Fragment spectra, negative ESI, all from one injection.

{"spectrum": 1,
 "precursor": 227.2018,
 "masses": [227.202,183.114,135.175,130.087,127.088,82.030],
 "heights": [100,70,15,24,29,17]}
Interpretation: The ion is C14H27O2-. The spectrum may be mixed. Elutes at 5.1 min. Energy setting: 77.

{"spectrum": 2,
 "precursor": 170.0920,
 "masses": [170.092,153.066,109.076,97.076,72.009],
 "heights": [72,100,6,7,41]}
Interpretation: Precursor loses NH3 to 153.066. Elutes at 5.1 min. Energy setting: 77.

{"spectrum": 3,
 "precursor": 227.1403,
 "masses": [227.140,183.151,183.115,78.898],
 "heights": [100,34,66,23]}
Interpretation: Tentative composition C11H19N2O3-. Confidence 0.89. The spectrum may be mixed. Elutes at 5.1 min. Energy setting: 77.
Annotated peaks: 183.115 C9H15N2O2- (C2H4O lost); 183.151 C10H19N2O- (CO2 lost); 227.140 precursor

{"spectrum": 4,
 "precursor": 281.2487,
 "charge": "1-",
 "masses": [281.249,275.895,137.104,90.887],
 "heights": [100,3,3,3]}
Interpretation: Tentative composition C18H33O2-. Elutes at 5.1 min. Energy setting: 77.

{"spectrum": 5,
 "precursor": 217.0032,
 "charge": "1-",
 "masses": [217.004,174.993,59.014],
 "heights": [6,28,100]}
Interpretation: Tentative formulas, best first: C4H11O6P2- 0.09. Precursor loses C2H2O to 174.993. Elutes at 5.1 min. Energy setting: 77.

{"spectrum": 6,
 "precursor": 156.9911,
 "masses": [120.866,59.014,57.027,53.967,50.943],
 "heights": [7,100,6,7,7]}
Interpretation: Precursor loses H3PO4 to 59.014. Elutes at 5.2 min. Energy setting: 77.

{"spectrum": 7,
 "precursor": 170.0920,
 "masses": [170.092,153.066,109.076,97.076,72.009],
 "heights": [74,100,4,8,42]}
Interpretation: Precursor loses NH3 to 153.066. Elutes at 5.2 min. Energy setting: 77.

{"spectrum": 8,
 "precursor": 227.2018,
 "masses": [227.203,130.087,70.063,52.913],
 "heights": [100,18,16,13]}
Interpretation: Tentative composition C14H27O2-. The spectrum may be mixed. Elutes at 5.2 min. Energy setting: 77.

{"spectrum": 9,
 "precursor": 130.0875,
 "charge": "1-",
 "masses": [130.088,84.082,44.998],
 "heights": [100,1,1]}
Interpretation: The ion is C6H12NO2-. Likely class: Carboxylic acids and derivatives. This scan alone may not settle the call. Confidence 0.98. Elutes at 5.2 min. Energy setting: 77.
Annotated peaks: 44.998 CHO2- (C5H11N lost); 84.082 C5H10N- (CH2O2 lost); 130.088 precursor

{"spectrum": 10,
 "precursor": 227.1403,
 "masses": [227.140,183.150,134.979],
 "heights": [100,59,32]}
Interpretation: The ion is C11H19N2O3-. This scan alone may not settle the call. Confidence 0.96. Elutes at 5.2 min. Energy setting: 77.
Annotated peaks: 183.150 C10H19N2O- (CO2 lost); 227.140 precursor

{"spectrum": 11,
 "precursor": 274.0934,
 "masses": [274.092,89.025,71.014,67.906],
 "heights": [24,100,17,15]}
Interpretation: Likely formula C11H17NO7 ([M-H]-, ion C11H16NO7-). Confidence 0.88. Elutes at 5.2 min. Energy setting: 77.
Annotated peaks: 71.014 C3H3O2-; 89.025 C3H5O3-; 274.092 precursor
Candidates for C11H17NO7 [M-H]-, with the chance of each: CC(O)=NC1C2OCC(O2)C(O)C1OC(C)C(=O)O: 0.40; CC1(C)OC2OC(C3NC(=O)C(O)C3O)C(O)C2O1: 0.07; CC(=O)NC1C2COC(O2)C(O)C1OC(C)C(=O)O: 0.06; none of these: 0.47

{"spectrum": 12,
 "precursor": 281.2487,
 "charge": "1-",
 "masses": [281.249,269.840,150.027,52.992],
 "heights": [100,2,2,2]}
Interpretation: Tentative composition C18H33O2-. Elutes at 5.2 min. Energy setting: 77.

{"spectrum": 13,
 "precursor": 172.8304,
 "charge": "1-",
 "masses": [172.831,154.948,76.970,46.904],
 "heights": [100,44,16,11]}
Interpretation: Reads as inorganic or metal-containing ion. This scan alone may not settle the call. Confidence 0.78. Elutes at 5.2 min. Energy setting: 77.

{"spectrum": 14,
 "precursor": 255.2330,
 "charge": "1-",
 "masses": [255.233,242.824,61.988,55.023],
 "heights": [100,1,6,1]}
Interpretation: Tentative composition C16H31O2-. Elutes at 5.2 min. Energy setting: 77.

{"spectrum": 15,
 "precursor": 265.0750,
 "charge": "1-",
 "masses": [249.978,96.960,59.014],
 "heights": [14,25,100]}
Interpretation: Likely formula C10H18O6S ([M-H]-, ion C10H17O6S-). This scan alone may not settle the call. Confidence 0.74. Elutes at 5.2 min. Energy setting: 77.
Annotated peaks: 59.014 C2H3O2-; 96.960 HO4S-

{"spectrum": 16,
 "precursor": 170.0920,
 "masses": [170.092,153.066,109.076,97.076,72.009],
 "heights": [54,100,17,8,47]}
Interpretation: Precursor loses NH3 to 153.066. Elutes at 5.2 min. Energy setting: 77.

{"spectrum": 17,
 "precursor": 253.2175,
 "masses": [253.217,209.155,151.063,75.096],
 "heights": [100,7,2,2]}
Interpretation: Likely formula C16H30O2 ([M-H]-, ion C16H29O2-). Confidence 0.78. Elutes at 5.2 min. Energy setting: 77.
Annotated peaks: 209.155 C13H21O2- (C3H8 lost); 253.217 precursor

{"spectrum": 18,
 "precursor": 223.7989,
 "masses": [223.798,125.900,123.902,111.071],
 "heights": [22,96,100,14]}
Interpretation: Reads as inorganic or metal-containing ion. This scan alone may not settle the call. Confidence 0.78. Elutes at 5.2 min. Energy setting: 77.

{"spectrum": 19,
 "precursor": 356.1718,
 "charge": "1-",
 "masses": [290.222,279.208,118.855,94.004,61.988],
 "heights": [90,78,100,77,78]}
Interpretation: Tentative composition C17H26NO7-. This scan alone may not settle the call. Much of the strong signal is not assigned to this ion. Elutes at 5.2 min. Energy setting: 77.

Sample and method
Organism: Escherichia coli
Instrument: Thermo Orbitrap Exploris 240
Time: 0 h
Dose: 4x MIC
Strain: clinical isolate
Material: bacterial cell pellet
Study: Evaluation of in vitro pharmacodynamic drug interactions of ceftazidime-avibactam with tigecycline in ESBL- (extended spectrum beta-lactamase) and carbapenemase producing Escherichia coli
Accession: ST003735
